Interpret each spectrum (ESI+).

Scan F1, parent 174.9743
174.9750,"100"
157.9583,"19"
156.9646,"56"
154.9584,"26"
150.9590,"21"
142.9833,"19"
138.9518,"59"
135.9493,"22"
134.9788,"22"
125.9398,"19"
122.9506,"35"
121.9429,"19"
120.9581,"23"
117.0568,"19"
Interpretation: Reads as inorganic or metal-containing ion. tR 2.8 min.

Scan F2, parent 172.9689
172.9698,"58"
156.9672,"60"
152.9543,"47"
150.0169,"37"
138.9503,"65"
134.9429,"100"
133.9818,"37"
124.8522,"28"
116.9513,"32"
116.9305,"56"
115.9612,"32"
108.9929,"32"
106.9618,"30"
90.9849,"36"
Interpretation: Reads as inorganic or metal-containing ion. tR 2.8 min.

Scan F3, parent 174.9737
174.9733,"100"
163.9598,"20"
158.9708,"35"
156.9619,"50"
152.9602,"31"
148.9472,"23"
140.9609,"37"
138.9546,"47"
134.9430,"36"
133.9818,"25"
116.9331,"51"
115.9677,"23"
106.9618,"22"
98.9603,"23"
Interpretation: Reads as inorganic or metal-containing ion. tR 2.8 min.

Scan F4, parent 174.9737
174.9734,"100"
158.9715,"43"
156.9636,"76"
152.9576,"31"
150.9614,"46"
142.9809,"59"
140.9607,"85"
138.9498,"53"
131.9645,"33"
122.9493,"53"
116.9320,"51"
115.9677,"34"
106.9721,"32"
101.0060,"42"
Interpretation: Reads as inorganic or metal-containing ion. tR 2.9 min.

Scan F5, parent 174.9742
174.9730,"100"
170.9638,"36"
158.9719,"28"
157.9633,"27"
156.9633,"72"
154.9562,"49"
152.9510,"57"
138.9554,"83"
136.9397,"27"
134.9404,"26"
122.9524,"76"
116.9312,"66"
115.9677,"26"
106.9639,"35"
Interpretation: Reads as inorganic or metal-containing ion. tR 2.9 min.

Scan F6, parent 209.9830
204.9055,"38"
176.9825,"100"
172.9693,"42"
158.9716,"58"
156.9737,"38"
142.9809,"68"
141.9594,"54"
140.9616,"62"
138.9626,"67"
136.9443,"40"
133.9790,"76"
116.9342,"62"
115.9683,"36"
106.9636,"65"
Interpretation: Reads as inorganic or metal-containing ion. tR 2.9 min.

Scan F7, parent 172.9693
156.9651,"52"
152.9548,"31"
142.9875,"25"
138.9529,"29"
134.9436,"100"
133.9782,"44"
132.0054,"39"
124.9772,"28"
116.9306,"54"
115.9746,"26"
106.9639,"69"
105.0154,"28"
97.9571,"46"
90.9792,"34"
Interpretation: Reads as inorganic or metal-containing ion. tR 3.0 min.

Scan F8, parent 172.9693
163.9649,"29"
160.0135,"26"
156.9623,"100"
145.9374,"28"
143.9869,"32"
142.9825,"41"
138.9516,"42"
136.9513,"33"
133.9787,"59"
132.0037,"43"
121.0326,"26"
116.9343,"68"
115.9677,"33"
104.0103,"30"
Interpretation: Reads as inorganic or metal-containing ion. tR 3.0 min.

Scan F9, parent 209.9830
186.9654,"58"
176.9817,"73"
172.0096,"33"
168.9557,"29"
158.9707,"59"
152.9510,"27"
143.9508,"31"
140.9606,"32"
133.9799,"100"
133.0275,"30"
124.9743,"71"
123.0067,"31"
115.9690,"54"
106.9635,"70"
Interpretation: Reads as inorganic or metal-containing ion. tR 3.0 min.

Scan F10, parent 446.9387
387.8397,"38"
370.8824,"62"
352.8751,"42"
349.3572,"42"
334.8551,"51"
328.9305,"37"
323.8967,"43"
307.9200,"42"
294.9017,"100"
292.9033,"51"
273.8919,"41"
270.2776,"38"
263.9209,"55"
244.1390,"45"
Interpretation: Reads as inorganic or metal-containing ion. tR 3.0 min.

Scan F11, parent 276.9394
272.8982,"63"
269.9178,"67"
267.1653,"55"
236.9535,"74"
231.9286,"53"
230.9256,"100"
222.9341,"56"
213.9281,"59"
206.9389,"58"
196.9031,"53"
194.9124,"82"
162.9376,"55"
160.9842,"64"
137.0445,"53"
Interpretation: Reads as inorganic or metal-containing ion. tR 3.1 min.

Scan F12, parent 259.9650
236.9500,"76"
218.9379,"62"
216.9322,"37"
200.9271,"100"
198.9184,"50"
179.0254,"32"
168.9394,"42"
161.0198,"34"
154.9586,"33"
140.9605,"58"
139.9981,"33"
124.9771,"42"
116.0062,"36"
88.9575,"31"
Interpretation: Reads as inorganic or metal-containing ion. tR 3.1 min.

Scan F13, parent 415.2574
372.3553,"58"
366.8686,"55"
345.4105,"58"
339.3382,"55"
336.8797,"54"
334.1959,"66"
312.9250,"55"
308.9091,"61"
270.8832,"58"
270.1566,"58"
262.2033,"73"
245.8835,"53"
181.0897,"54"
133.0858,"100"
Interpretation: [M+H]+ of C18H38O10; a weak lead is Nonaethylene glycol, OCCOCCOCCOCCOCCOCCOCCOCCOCCO or something close to it. Much of the strong signal is not assigned to this ion. tR 3.1 min.

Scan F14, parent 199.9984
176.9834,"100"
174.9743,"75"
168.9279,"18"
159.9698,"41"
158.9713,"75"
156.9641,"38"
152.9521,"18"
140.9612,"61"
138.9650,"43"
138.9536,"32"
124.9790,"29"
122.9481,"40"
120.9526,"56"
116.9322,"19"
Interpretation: Reads as inorganic or metal-containing ion. tR 3.2 min.

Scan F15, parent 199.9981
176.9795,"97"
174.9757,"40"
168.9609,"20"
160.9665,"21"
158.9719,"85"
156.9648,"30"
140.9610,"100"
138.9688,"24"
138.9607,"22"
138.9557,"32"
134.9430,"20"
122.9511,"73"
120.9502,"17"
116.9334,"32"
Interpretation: Reads as inorganic or metal-containing ion. tR 3.3 min.

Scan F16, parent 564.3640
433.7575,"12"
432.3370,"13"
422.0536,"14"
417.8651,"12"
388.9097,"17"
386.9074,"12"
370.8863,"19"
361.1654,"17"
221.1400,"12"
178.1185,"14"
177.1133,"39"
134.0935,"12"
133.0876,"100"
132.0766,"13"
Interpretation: Likely dodecaethylene glycol, OCCOCCOCCOCCOCCOCCOCCOCCOCCOCCOCCOCCO (C24H50O13, [M+NH4]+). Much of the strong signal is not assigned to this ion. tR 3.4 min.

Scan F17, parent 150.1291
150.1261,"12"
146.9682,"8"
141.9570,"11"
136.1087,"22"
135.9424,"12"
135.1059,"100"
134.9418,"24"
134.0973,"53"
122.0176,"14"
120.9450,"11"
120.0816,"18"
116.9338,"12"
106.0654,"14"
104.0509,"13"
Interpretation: The ion is C10H16N+. This scan alone may not settle the call. tR 3.4 min.

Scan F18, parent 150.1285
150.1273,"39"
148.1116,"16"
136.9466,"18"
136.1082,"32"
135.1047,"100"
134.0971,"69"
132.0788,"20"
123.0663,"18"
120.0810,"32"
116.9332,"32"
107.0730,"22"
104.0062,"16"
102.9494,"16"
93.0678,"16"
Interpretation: The ion is C10H16N+. This scan alone may not settle the call. tR 3.4 min.

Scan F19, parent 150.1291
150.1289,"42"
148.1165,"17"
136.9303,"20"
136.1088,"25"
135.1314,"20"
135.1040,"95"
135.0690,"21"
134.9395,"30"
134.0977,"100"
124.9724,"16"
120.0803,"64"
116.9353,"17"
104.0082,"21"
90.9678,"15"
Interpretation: The ion is C10H16N+. This scan alone may not settle the call. tR 3.5 min.

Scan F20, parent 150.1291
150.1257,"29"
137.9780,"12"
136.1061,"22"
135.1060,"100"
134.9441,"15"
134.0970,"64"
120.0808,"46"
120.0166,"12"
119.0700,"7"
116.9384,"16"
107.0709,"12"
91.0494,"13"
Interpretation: Best ion formula, uncertain: C10H16N+. This scan alone may not settle the call. Much of the strong signal is not assigned to this ion. tR 3.5 min.

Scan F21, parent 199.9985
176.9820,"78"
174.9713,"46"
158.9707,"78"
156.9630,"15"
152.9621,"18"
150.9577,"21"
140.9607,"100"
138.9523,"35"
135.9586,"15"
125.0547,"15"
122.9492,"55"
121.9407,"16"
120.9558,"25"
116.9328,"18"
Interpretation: Reads as inorganic or metal-containing ion. tR 4.7 min.

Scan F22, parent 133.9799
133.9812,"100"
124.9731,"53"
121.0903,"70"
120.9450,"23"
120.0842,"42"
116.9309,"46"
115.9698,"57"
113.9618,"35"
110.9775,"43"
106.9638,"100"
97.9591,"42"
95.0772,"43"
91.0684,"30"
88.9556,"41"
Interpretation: Reads as inorganic or metal-containing ion. tR 5.0 min.

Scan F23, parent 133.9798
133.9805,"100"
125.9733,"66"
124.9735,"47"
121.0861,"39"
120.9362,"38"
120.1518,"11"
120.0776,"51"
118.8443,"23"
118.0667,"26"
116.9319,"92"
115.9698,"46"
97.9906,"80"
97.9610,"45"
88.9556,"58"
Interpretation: Reads as inorganic or metal-containing ion. tR 5.0 min.

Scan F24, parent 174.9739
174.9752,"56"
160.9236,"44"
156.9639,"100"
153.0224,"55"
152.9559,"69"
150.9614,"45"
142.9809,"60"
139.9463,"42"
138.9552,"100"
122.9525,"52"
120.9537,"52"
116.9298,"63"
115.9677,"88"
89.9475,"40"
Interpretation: Reads as inorganic or metal-containing ion. tR 5.1 min.

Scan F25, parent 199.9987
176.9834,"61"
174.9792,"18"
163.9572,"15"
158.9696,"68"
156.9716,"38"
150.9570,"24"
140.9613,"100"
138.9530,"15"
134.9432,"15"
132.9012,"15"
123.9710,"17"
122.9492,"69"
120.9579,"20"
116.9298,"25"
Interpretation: Reads as inorganic or metal-containing ion. tR 5.2 min.

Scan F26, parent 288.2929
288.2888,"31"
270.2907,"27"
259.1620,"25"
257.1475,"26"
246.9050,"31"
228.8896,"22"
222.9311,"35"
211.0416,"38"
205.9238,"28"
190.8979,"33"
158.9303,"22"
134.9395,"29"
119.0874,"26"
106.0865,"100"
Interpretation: Best ion formula, uncertain: C17H38NO2+. Much of the strong signal is not assigned to this ion. tR 5.3 min.

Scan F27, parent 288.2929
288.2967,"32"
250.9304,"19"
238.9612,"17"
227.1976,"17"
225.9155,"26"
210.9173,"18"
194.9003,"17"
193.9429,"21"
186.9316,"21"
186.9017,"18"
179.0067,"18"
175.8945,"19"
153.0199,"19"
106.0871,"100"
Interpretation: Best ion formula, uncertain: C17H38NO2+. Much of the strong signal is not assigned to this ion. tR 5.3 min.

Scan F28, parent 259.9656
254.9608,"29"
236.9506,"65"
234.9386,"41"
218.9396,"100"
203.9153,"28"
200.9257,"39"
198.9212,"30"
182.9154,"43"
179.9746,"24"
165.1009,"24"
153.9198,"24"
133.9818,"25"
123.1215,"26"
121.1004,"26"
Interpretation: Reads as inorganic or metal-containing ion. tR 5.3 min.

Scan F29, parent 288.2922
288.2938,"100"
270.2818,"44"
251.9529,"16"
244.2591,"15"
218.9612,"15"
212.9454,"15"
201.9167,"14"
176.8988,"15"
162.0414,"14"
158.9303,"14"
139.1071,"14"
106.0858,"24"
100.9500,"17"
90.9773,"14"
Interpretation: Mass differences fit H2O to 270.2818. tR 5.4 min.

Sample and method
Source: Homo sapiens
Mass spectrometer: maXis
Preparation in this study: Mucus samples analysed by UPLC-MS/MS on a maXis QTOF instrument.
Sample metadata: material: sinus mucus
Data set: CF sinusitis samples
